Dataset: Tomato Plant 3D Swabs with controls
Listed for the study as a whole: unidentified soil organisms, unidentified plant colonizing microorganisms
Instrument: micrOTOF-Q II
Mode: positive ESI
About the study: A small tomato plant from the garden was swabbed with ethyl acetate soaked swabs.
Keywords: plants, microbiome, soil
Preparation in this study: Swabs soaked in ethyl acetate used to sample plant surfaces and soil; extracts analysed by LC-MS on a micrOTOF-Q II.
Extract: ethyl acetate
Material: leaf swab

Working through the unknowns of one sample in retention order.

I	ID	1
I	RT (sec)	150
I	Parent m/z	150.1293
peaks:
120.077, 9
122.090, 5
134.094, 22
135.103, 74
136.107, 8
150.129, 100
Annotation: Best ion formula, uncertain: C10H16N+. This scan alone may not settle the call. (p = 0.76)

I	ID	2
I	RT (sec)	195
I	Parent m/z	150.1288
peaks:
120.084, 4
134.098, 22 C9H12N+ (CH4 lost)
135.105, 55
136.106, 12
150.129, 100 C10H16N+ (precursor)
Annotation: Best ion formula, uncertain: C10H16N+. (p = 0.90)

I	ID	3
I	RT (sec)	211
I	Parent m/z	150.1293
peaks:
120.081, 2
134.095, 7 C9H12N+ (CH4 lost)
135.104, 54
136.105, 6
150.127, 100 C10H16N+ (precursor)
Annotation: Best ion formula, uncertain: C10H16N+. (p = 0.90)

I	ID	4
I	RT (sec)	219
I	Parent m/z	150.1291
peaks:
134.097, 10 C9H12N+ (CH4 lost)
135.105, 69
136.108, 13
150.129, 100 C10H16N+ (precursor)
Annotation: Ion formula C10H16N+; adduct and structure open. This scan alone may not settle the call. (p = 0.91)

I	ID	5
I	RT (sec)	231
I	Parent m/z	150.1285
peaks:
134.097, 14 C9H12N+ (CH4 lost)
135.105, 63
136.106, 8
150.129, 100 C10H16N+ (precursor)
Annotation: Best ion formula, uncertain: C10H16N+. (p = 0.90)

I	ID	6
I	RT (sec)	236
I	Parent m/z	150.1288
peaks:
134.097, 6 C9H12N+ (CH4 lost)
135.104, 53
136.108, 6
150.128, 100 C10H16N+ (precursor)
Annotation: Best ion formula, uncertain: C10H16N+. (p = 0.90)

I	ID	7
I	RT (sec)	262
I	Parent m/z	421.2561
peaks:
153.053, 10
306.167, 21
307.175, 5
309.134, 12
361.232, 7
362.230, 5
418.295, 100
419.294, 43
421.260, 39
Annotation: Best ion formula, uncertain: C22H38NaO6+. This scan alone may not settle the call. Much of the strong signal is not assigned to this ion.

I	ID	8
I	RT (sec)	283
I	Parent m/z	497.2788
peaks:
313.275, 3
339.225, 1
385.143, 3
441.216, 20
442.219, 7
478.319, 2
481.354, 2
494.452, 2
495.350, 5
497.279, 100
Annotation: Ion formula C28H43NaO4P+; adduct and structure open. Another ion of the same compound would help confirm this.

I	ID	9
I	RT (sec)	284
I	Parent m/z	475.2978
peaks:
251.049, 86
252.056, 9
307.111, 78 C16H20O4P+
308.115, 24
363.174, 100 C20H28O4P+
364.181, 20
365.182, 6
381.185, 3
419.239, 7 C24H36O4P+ (C4H8 lost)
473.341, 5
Annotation: Likely formula C28H43O4P ([M+H]+, ion C28H44O4P+). Likely class: Organic phosphoric acids and derivatives. (p = 0.90).
Possible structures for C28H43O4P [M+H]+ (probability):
  bis(2,4-ditert-butylphenyl) hydrogen phosphate, CC(C)(C)c1ccc(OP(=O)(O)Oc2ccc(C(C)(C)C)cc2C(C)(C)C)c(C(C)(C)C)c1: 0.30
  bis(2,6-ditert-butylphenyl) hydrogen phosphate, CC(C)(C)c1cccc(C(C)(C)C)c1OP(=O)(O)Oc1c(C(C)(C)C)cccc1C(C)(C)C: 0.07
  CC(C)(C)CC(C)(C)c1ccc(OP(=O)(O)Oc2ccc(C(C)(C)CC(C)(C)C)cc2)cc1: 0.04
  bis(3,5-ditert-butylphenyl) hydrogen phosphate, CC(C)(C)c1cc(OP(=O)(O)Oc2cc(C(C)(C)C)cc(C(C)(C)C)c2)cc(C(C)(C)C)c1: 0.03
  something else: 0.56

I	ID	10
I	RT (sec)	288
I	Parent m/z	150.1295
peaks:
134.097, 11 C9H12N+ (CH4 lost)
135.105, 58
136.108, 8
150.129, 100 C10H16N+ (precursor)
Annotation: Best ion formula, uncertain: C10H16N+. This scan alone may not settle the call. (p = 0.67)

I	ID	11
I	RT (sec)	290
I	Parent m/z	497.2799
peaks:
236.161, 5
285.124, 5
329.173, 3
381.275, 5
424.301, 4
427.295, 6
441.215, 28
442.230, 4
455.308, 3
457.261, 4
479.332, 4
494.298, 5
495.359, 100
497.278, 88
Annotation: Best ion formula, uncertain: C28H43NaO4P+. Another ion of the same compound would help confirm this.

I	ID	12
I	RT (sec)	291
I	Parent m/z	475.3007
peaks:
251.049, 96
252.045, 11
307.110, 68 C16H20O4P+
308.120, 21
313.275, 31
314.271, 12
325.128, 9
363.171, 100 C20H28O4P+
364.176, 29
365.185, 12 C20H30O4P+
419.238, 15 C24H36O4P+ (C4H8 lost)
455.376, 17
456.373, 10
473.361, 11
Annotation: Likely formula C28H43O4P ([M+H]+, ion C28H44O4P+). Likely class: Organic phosphoric acids and derivatives. (p = 0.86).
Possible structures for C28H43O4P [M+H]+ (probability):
  bis(2,4-ditert-butylphenyl) hydrogen phosphate, CC(C)(C)c1ccc(OP(=O)(O)Oc2ccc(C(C)(C)C)cc2C(C)(C)C)c(C(C)(C)C)c1: 0.30
  bis(2,6-ditert-butylphenyl) hydrogen phosphate, CC(C)(C)c1cccc(C(C)(C)C)c1OP(=O)(O)Oc1c(C(C)(C)C)cccc1C(C)(C)C: 0.07
  CC(C)(C)CC(C)(C)c1ccc(OP(=O)(O)Oc2ccc(C(C)(C)CC(C)(C)C)cc2)cc1: 0.04
  bis(3,5-ditert-butylphenyl) hydrogen phosphate, CC(C)(C)c1cc(OP(=O)(O)Oc2cc(C(C)(C)C)cc(C(C)(C)C)c2)cc(C(C)(C)C)c1: 0.03
  something else: 0.56

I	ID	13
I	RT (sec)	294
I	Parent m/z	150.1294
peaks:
120.081, 2
134.096, 8 C9H12N+ (CH4 lost)
135.106, 57
136.108, 5
150.129, 100 C10H16N+ (precursor)
Annotation: Best ion formula, uncertain: C10H16N+. (p = 0.90)

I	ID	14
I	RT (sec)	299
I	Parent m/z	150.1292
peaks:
134.098, 9 C9H12N+ (CH4 lost)
135.105, 47
136.107, 5
150.128, 100 C10H16N+ (precursor)
Annotation: Best ion formula, uncertain: C10H16N+. This scan alone may not settle the call. (p = 0.66)

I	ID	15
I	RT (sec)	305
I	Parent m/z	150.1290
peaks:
120.078, 3
134.096, 11 C9H12N+ (CH4 lost)
135.104, 70
136.108, 10
150.129, 100 C10H16N+ (precursor)
Annotation: Best ion formula, uncertain: C10H16N+. (p = 0.90)

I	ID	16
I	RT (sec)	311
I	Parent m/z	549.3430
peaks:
183.067, 23 C9H11O4+
225.077, 11 C11H13O5+
293.173, 35
294.175, 14
376.183, 11
377.195, 21 C19H30NaO6+
391.283, 10
434.250, 10
437.215, 17 C21H34NaO8+
489.320, 46 C27H46NaO6+ (C2H4O2 lost)
490.322, 15
546.373, 46
547.387, 26
549.341, 100 C29H50NaO8+ (precursor)
Annotation: Likely formula C29H50O8 ([M+Na]+, ion C29H50NaO8+). Likely class: Carboxylic acids and derivatives. This scan alone may not settle the call. (p = 0.87)

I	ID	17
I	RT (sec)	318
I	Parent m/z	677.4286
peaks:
279.091, 17 C14H15O6+
361.230, 10
393.144, 11
477.316, 16 C26H46NaO6+
505.275, 41 C26H42NaO8+
506.288, 11
507.274, 7
565.309, 7
617.406, 55 C34H58NaO8+ (C2H4O2 lost)
618.411, 20
673.442, 7
674.465, 26
675.466, 37
677.432, 100 C36H62NaO10+ (precursor)
Annotation: Best ion formula, uncertain: C36H62NaO10+. (p = 0.66)

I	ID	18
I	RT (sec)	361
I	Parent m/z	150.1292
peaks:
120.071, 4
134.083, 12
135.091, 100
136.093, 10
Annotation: Best ion formula, uncertain: C10H16N+. This scan alone may not settle the call.

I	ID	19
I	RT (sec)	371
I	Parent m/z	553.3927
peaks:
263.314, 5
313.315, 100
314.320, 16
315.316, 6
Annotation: Best ion formula, uncertain: C30H58NaO5S+. This scan alone may not settle the call.

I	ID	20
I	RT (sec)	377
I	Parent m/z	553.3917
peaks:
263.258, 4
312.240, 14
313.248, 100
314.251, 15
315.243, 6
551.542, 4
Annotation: Best ion formula, uncertain: C30H58NaO5S+. This scan alone may not settle the call.

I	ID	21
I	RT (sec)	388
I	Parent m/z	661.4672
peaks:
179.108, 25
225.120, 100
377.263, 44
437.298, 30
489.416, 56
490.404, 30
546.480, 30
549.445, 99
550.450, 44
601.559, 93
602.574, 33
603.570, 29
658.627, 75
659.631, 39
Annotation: Best ion formula, uncertain: C37H66NaO8+. This scan alone may not settle the call.

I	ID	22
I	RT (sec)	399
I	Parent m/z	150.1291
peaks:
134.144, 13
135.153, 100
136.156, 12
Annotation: Best ion formula, uncertain: C10H16N+. This scan alone may not settle the call.

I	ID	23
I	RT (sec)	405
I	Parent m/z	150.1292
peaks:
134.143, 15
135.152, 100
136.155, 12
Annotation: Best ion formula, uncertain: C10H16N+. This scan alone may not settle the call.

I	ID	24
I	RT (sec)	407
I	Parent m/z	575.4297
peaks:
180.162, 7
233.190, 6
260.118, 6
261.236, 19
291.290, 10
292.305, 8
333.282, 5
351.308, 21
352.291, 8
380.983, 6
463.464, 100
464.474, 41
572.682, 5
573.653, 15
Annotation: Best ion formula, uncertain: C33H60NaO6+. This scan alone may not settle the call.

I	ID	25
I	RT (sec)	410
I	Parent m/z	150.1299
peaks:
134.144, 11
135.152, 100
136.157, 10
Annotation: Best ion formula, uncertain: C10H16N+. This scan alone may not settle the call.

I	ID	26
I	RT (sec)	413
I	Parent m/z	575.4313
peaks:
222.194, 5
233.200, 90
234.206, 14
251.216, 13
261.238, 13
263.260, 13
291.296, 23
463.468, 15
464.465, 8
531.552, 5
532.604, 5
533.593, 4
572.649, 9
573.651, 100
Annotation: Best ion formula, uncertain: C33H60NaO6+. This scan alone may not settle the call. Much of the strong signal is not assigned to this ion.

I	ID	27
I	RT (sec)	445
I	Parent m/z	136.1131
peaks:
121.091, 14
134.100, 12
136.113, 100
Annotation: Best ion formula, uncertain: C9H14N+. This scan alone may not settle the call. (p = 0.83)

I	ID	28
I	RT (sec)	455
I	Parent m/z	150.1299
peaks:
120.080, 2
134.095, 10 C9H12N+ (CH4 lost)
135.105, 70
136.107, 11
150.129, 100 C10H16N+ (precursor)
Annotation: Best ion formula, uncertain: C10H16N+. (p = 0.90)

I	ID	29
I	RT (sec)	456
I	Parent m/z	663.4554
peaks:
307.111, 4
327.081, 9
328.081, 5
383.142, 29 C22H24O4P+
384.146, 11
439.202, 56 C26H32O4P+
440.205, 19
495.265, 100 C30H40O4P+
496.266, 30
497.268, 5
551.324, 49
552.330, 15
607.386, 18
608.392, 7
Annotation: Likely Tris(2,4-di-tert-butylphenyl)phosphate, CC(C)(C)c1ccc(OP(=O)(Oc2ccc(C(C)(C)C)cc2C(C)(C)C)Oc2ccc(C(C)(C)C)cc2C(C)(C)C)c(C(C)(C)C)c1 (C42H63O4P, [M+H]+). Likely class: Organic phosphoric acids and derivatives. (p = 0.84).
Possible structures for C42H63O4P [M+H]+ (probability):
  Tris(2,4-di-tert-butylphenyl)phosphate, CC(C)(C)c1ccc(OP(=O)(Oc2ccc(C(C)(C)C)cc2C(C)(C)C)Oc2ccc(C(C)(C)C)cc2C(C)(C)C)c(C(C)(C)C)c1: 0.84
  something else: 0.16
